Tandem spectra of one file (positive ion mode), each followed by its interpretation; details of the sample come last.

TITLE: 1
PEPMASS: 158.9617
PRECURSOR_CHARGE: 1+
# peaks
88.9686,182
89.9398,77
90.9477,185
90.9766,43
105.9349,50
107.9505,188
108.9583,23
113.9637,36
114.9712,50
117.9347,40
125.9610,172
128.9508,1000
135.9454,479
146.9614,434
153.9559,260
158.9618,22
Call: Likely inorganic or metal-containing ion. Elutes at 1.5 min.

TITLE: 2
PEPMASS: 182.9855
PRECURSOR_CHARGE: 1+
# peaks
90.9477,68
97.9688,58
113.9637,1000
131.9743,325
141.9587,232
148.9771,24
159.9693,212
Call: Likely inorganic or metal-containing ion. Elutes at 1.6 min.

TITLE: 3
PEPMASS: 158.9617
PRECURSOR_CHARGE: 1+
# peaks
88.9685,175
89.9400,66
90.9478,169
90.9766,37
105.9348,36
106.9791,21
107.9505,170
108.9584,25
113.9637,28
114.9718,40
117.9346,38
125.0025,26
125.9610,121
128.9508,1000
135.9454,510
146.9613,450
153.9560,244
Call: Likely inorganic or metal-containing ion. Elutes at 1.6 min.

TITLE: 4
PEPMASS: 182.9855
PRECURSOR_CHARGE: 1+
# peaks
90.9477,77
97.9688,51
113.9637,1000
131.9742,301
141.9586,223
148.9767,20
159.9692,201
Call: Likely inorganic or metal-containing ion. Elutes at 1.6 min.

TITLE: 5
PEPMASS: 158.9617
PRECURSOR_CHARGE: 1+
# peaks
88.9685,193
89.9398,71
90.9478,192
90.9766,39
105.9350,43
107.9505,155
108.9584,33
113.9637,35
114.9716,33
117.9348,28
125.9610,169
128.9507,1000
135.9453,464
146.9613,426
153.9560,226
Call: Likely inorganic or metal-containing ion. Elutes at 1.7 min.

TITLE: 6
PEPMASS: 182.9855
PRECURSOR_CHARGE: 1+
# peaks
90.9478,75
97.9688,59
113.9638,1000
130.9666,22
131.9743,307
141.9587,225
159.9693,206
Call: Likely inorganic or metal-containing ion. Elutes at 1.7 min.

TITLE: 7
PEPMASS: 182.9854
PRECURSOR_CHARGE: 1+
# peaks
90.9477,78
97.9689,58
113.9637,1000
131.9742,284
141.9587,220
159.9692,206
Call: Likely inorganic or metal-containing ion. Elutes at 1.8 min.

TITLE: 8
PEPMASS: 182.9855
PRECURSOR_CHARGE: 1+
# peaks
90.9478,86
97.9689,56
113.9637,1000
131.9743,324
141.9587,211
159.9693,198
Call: Likely inorganic or metal-containing ion. Elutes at 2.0 min.

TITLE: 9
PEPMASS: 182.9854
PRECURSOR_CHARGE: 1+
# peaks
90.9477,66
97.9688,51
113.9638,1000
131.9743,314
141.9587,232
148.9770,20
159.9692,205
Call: Likely inorganic or metal-containing ion. Elutes at 2.1 min.

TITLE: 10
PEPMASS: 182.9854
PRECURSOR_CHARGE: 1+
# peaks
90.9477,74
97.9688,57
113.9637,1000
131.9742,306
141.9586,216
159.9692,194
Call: Likely inorganic or metal-containing ion. Elutes at 2.2 min.

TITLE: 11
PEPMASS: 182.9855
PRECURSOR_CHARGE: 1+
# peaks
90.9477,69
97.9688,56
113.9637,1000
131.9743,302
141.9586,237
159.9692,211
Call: Likely inorganic or metal-containing ion. Elutes at 2.2 min.

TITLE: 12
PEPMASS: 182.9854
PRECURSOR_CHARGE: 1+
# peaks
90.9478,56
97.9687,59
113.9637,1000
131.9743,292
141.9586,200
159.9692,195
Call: Likely inorganic or metal-containing ion. Elutes at 2.3 min.

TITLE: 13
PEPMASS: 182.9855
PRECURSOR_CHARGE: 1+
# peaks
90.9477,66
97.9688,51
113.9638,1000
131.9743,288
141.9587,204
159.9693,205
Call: Likely inorganic or metal-containing ion. Elutes at 2.4 min.

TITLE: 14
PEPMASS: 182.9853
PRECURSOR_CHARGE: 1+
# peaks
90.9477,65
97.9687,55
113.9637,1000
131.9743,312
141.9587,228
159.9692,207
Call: Likely inorganic or metal-containing ion. Elutes at 2.6 min.

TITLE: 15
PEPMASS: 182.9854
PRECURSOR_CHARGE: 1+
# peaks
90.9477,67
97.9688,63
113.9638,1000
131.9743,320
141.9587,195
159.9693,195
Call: Likely inorganic or metal-containing ion. Elutes at 2.8 min.

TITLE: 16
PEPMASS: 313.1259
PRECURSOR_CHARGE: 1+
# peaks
127.0366,22 C4H8NaO3+
209.0786,369 C9H14NaO4+
213.0735,202 C8H14NaO5+
313.1261,1000 precursor
Call: [M+Na]+ of C13H22O7; best candidate, uncertain: COC(=O)CC(C)OC(=O)CC(C)OC(=O)CC(C)O. Elutes at 3.2 min.
Ranked candidates for C13H22O7 [M+Na]+: 0.61 COC(=O)CC(C)OC(=O)CC(C)OC(=O)CC(C)O; 0.39 other

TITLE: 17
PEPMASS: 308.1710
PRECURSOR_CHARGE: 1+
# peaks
87.0442,727 C4H7O2+
101.0599,1000 C5H9O2+
105.0550,31
119.0704,900 C5H11O3+
127.0151,31
155.0706,371 C8H11O3+
165.1387,54
173.0808,399 C8H13O4+
187.0963,121 C9H15O4+
191.0913,41 C8H15O5+
205.1072,342 C9H17O5+
217.1449,33
Call: [M+NH4]+ of C13H22O7; best candidate, uncertain: COC(=O)CC(C)OC(=O)CC(C)OC(=O)CC(C)O. Class: Carboxylic acids and derivatives. Elutes at 3.3 min.
Ranked candidates for C13H22O7 [M+NH4]+: 0.51 COC(=O)CC(C)OC(=O)CC(C)OC(=O)CC(C)O; 0.49 other

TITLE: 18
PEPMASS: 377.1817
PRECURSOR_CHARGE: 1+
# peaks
83.0494,1000 C5H7O+
87.0441,896 C4H7O2+
101.0598,938 C5H9O2+
105.0547,267 C4H9O3+
155.0703,293 C8H11O3+
169.0861,230 C9H13O3+
173.0807,120 C8H13O4+
187.0969,233 C9H15O4+
191.0911,100 C8H15O5+
243.0316,43
264.8140,51
Call: C17H29O9+; most likely C17H28O9 as [M+H]+. No structure assigned. A better scan would help confirm this. Elutes at 3.4 min.

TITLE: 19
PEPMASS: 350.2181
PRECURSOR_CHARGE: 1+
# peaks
83.0493,567 C5H7O+
101.0598,1000 C5H9O2+
119.0703,99 C5H11O3+
183.1018,130 C10H15O3+
201.1114,175 C10H17O4+
219.1232,128 C10H19O5+
287.2214,38
296.1408,38
Call: C16H32NO7+; most likely C16H28O7 as [M+NH4]+. No structure assigned. A better scan would help confirm this. Elutes at 3.6 min.

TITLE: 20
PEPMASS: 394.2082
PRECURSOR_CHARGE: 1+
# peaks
87.0442,911 C4H7O2+
101.0598,610 C5H9O2+
105.0548,48 C4H9O3+
119.0704,552 C5H11O3+
155.0703,1000 C8H11O3+
173.0810,460 C8H13O4+
187.0968,143 C9H15O4+
191.0915,75 C8H15O5+
205.1072,406 C9H17O5+
241.1072,67
259.1179,219 C12H19O6+
273.1333,34
291.1442,165 C13H23O7+
Call: C17H32NO9+; most likely C17H28O9 as [M+NH4]+. No structure assigned. Class: Carboxylic acids and derivatives. Elutes at 3.6 min.
Ranked candidates for C17H28O9 [M+NH4]+: 0.18 COC(=O)CC(C)OC(=O)CC(C)OC(=O)CC(C)OC(=O)CC(C)O (in silico); 0.82 other

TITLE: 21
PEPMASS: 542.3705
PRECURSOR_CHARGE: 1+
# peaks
100.1123,50 C6H14N+
144.1025,49 C7H14NO2+
226.1832,22
236.1492,149 C10H22NO5+
246.8012,22
289.2165,64 C19H29O2+
391.3142,22
514.3790,28
524.3586,1000 C29H50NO7+ loss of H2O
527.6385,27
542.3691,697 precursor
Call: Best ion formula, uncertain: C29H52NO8+. Elutes at 3.9 min.

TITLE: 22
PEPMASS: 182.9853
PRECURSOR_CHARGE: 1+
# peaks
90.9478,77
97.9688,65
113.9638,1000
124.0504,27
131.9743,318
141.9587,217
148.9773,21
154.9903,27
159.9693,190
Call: Likely inorganic or metal-containing ion. Elutes at 4.3 min.

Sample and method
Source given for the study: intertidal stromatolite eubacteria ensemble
Acquired on: Q Exactive
Preparation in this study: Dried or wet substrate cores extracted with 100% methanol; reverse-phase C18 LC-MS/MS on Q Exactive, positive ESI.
Material: stromatolite substrate core
Core depth: top
Extract: methanol (100%)
Method: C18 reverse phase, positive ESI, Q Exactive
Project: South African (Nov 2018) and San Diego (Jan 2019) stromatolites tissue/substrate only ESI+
